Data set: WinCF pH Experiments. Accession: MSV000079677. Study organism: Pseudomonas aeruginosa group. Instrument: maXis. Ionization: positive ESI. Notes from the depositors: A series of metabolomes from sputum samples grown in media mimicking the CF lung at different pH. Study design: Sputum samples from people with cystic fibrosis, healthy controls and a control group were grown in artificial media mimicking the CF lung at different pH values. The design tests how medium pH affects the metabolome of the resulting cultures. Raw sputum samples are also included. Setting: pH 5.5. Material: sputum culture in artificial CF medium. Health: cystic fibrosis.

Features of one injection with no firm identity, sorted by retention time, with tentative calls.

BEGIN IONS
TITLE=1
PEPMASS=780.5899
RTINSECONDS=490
88.037 12
109.104 13
184.072 100
265.268 12
297.238 12
317.239 11
319.143 11
323.222 12 C19H31O4+
337.277 14 C24H35N+•
339.284 12
340.284 12 C20H38NO3+
362.277 12
379.248 14
384.250 11 C17H39NO6P+
389.308 17 C28H39N+•
392.292 12
421.330 13 C26H45O4+
432.803 12
466.334 13
595.481 11
600.490 11
604.305 13
END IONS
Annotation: Ion formula probably C45H83NO7P+. Likely class: Glycerophospholipids.

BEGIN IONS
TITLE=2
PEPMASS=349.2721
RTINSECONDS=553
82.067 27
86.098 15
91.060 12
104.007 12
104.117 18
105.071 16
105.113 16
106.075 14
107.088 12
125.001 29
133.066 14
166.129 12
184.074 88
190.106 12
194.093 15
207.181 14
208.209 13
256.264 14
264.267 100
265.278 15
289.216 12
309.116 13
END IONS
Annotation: By mass alone: 105.113 C3H13N4+.

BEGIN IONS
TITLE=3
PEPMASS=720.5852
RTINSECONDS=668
64.064 5
86.102 4
104.117 5
133.093 4
164.005 5
177.114 4
184.073 100
185.074 9
264.265 4
277.249 5
389.249 4
435.370 5
440.203 4
484.418 5
495.265 9
495.569 6
551.327 4
577.520 6 C37H69O4+
607.394 9
663.446 7
718.537 4
718.815 6
END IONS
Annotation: Ion formula probably C40H83NO7P+. Likely class: Glycerophospholipids. A better scan would help confirm this.

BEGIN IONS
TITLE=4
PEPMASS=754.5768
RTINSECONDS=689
84.911 4
95.085 5 C7H11+
104.109 4
111.121 4
151.114 4
184.043 4
184.073 100
263.245 3
307.301 3
337.269 5
347.287 4
359.249 5
363.287 17 C23H39O3+
364.316 3
391.260 3
392.296 4 C27H38NO+
395.328 3
421.334 4
549.467 4
590.552 5 C38H72NO3+
697.493 5
752.559 6
END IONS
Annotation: Ion formula probably C43H81NO7P+. Likely class: Glycerophospholipids.

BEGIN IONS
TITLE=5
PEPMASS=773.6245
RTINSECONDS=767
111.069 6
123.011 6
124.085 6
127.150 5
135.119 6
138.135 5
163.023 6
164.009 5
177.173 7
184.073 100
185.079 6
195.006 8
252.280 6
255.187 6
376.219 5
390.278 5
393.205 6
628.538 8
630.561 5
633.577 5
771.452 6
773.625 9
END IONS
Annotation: Tentatively the lipid PC O-36:2 (C44H86NO7P, [M+H]+). What was isolated is the M+1 isotope of that ion.
